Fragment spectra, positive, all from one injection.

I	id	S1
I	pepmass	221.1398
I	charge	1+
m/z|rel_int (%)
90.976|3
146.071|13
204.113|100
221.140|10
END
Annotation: Ion C11H17N4O+, likely [M+H]+ of C11H16N4O; structure open. Estimated probability 0.71. RT = 41 s.
Assigned peaks: 221.140: precursor; 204.113: C11H14N3O+; 146.071: C8H8N3+

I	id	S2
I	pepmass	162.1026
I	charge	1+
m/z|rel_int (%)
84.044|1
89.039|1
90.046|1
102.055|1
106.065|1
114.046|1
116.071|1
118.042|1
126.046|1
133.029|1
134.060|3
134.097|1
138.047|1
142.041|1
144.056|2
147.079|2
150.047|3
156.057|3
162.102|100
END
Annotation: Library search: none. No formula scored well. Fragments with one fitting formula: 134.097 C9H12N+, 106.065 C7H8N+, 89.039 C7H5+. RT = 181 s

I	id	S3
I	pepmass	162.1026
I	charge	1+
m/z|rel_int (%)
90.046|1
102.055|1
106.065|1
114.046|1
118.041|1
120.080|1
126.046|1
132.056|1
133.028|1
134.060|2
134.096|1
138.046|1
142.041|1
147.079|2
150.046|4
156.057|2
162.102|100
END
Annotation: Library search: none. No formula scored well. Fragments with one fitting formula: 120.080 C8H10N+, 106.065 C7H8N+. RT = 220 s

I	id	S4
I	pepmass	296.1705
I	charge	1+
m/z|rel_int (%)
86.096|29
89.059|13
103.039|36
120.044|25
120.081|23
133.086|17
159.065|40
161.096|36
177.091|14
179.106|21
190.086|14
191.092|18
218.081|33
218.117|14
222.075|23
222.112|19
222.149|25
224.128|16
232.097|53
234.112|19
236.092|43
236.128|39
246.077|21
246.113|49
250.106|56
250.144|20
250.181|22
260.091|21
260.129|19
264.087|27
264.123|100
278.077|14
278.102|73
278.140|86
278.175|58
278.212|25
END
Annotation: Ion formula probably C12H26NO7+. The call may need more than this one scan. RT = 269 s

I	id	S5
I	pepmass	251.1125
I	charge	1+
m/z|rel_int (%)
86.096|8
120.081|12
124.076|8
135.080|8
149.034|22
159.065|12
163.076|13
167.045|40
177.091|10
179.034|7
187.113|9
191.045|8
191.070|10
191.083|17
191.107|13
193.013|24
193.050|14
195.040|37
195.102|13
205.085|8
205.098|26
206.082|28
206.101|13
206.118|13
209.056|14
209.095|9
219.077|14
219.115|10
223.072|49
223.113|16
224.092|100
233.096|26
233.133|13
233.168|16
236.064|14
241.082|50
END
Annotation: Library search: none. No formula scored well. Fragments with one fitting formula: 159.065 C7H11O4+, 124.076 C7H10NO+, 120.081 C8H10N+, 86.096 C5H12N+. RT = 270 s

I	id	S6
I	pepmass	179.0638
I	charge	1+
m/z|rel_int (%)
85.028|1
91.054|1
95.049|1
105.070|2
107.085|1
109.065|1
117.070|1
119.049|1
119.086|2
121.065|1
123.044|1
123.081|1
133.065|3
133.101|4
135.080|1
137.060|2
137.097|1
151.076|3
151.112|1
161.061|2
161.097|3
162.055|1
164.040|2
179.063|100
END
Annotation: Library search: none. No formula scored well. Fragments with one fitting formula: 119.086 C9H11+, 117.070 C9H9+, 105.070 C8H9+, 91.054 C7H7+. RT = 275 s

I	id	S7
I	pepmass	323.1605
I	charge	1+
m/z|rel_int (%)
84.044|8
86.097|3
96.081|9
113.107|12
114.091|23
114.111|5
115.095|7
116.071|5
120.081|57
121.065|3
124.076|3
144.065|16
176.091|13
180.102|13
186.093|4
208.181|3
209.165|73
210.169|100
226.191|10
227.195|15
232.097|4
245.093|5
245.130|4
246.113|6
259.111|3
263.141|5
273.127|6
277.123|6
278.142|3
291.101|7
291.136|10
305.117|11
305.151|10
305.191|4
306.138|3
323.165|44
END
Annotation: The ion is C16H23N2O5+. Class: Carboxylic acids and derivatives. Estimated probability 0.99. RT = 284 s.
Assigned peaks: 246.113: C14H16NO3+; 209.165: C12H21N2O+; 180.102: C10H14NO2+; 176.091: C7H14NO4+; 144.065: C6H10NO3+; 120.081: C8H10N+; 116.071: C5H10NO2+; 114.091: C6H12NO+; 113.107: C6H13N2+; 96.081: C6H10N+; 84.044: C4H6NO+

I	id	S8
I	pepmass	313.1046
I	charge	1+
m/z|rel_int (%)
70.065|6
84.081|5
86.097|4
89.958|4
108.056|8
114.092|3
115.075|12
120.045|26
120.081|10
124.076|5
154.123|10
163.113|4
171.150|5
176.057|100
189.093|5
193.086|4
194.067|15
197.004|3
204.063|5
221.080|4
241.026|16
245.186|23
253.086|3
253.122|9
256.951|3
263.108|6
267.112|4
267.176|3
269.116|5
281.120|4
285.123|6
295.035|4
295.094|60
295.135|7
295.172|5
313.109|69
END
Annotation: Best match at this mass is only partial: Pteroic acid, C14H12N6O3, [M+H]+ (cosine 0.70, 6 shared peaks). Candidate ion formulas, none certain: C14H13N6O3+ (score 0.59, explains 59%). The first would be C14H12N6O3 as [M+H]+. If C14H13N6O3+: main product ions: 295.094 C14H11N6O2+, 194.067 C7H8N5O2+, 176.057 C7H6N5O+, 120.081 C8H10N+, 120.045 C7H6NO+, 108.056 C5H6N3+, 70.065 C4H8N+. Neutral losses: H2O to 295.094. RT = 286 s

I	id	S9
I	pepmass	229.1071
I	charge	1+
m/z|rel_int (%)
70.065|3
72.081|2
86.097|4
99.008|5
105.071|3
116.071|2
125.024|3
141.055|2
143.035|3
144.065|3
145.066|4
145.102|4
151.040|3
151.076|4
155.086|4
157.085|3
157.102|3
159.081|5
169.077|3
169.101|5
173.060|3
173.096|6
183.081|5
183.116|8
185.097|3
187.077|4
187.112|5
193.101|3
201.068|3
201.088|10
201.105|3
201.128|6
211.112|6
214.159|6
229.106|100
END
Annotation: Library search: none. No formula scored well. Fragments with one fitting formula: 141.055 C7H9O3+, 125.024 C6H5O3+, 99.008 C4H3O3+, 86.097 C5H12N+, 72.081 C4H10N+, 70.065 C4H8N+. RT = 290 s

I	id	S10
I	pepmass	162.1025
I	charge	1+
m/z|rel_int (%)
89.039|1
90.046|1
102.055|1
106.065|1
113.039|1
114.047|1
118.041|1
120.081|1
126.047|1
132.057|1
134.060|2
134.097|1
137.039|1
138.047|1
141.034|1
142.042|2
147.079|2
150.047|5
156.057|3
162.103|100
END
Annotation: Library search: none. No formula scored well. Fragments with one fitting formula: 120.081 C8H10N+, 106.065 C7H8N+, 89.039 C7H5+. RT = 301 s

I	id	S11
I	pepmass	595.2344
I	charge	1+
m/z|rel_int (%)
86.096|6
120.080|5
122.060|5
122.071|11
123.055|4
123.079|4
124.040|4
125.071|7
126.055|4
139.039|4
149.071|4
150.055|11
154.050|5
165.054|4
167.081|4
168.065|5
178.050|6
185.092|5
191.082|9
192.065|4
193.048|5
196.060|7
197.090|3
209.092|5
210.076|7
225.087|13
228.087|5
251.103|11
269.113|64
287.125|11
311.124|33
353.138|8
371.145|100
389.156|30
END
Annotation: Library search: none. No formula scored well. Fragments with one fitting formula: 150.055 C8H8NO2+, 125.071 C6H9N2O+, 122.071 C6H8N3+, 120.080 C8H10N+, 86.096 C5H12N+. RT = 332 s

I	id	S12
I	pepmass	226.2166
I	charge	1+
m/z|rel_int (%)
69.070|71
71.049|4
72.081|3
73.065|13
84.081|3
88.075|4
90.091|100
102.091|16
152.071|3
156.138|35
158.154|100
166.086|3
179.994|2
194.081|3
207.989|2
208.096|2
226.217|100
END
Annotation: Ion C14H28NO+, likely [M+H]+ of C14H27NO; structure open. Estimated probability 0.89. RT = 345 s.
Assigned peaks: 226.217: precursor; 158.154: C9H20NO+; 156.138: C9H18NO+; 102.091: C5H12NO+; 90.091: C4H12NO+; 73.065: C4H9O+; 69.070: C5H9+

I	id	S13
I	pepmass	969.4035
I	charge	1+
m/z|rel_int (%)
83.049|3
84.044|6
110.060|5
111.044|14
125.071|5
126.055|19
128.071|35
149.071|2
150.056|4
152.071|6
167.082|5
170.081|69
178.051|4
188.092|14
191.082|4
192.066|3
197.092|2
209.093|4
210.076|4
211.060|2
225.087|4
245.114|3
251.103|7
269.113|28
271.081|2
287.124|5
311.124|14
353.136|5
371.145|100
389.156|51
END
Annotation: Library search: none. No formula scored well. Fragments with one fitting formula: 170.081 C8H12NO3+, 152.071 C8H10NO2+, 128.071 C6H10NO2+, 126.055 C6H8NO2+, 111.044 C6H7O2+, 84.044 C4H6NO+. RT = 349 s

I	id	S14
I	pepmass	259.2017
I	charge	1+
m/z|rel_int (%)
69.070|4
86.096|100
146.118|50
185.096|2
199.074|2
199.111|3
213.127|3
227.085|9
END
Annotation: [M+H]+ of C13H26N2O3; a weak lead is Leu-leu-ome, COC(=O)C(CC(C)C)NC(=O)C(N)CC(C)C or something close to it. Class: Carboxylic acids and derivatives. Estimated probability 0.57. RT = 424 s.
Assigned peaks: 146.118: C7H16NO2+; 86.096: C5H12N+

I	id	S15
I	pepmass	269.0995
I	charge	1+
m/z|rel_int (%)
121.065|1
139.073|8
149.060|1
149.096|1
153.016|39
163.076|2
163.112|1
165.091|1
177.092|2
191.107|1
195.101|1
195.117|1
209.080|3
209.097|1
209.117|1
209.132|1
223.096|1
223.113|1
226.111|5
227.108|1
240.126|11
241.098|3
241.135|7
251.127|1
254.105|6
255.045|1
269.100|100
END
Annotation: Ion C11H18NaO6+, likely [M+Na]+ of C11H18O6; structure open. Estimated probability 0.74. RT = 425 s.
Assigned peaks: 269.100: precursor; 209.080: C11H13O4+; 177.092: C11H13O2+; 163.076: C10H11O2+; 153.016: C5H6NaO4+; 139.073: C6H12NaO2+

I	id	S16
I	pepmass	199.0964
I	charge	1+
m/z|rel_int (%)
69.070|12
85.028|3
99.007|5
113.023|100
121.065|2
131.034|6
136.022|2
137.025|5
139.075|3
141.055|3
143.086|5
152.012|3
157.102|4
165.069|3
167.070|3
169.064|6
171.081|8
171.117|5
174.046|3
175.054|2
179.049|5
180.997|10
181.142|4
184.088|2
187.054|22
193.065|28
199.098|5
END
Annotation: Ion C10H15O4+, likely [M+H]+ of C10H14O4; structure open. Estimated probability 0.82. RT = 466 s.
Assigned peaks: 199.098: precursor; 131.034: C5H7O4+; 113.023: C5H5O3+; 99.007: C4H3O3+; 69.070: C5H9+

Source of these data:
Source given for the study: environmental samples
Instrument: Q Exactive
Study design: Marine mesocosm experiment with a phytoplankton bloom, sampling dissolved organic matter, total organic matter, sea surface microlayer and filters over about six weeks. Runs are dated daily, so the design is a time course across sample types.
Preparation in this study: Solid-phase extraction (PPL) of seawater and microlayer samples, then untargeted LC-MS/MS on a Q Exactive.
Setting: seaspray mesocosm
Material: total organic matter
Extract: solid-phase extraction (PPL)
Data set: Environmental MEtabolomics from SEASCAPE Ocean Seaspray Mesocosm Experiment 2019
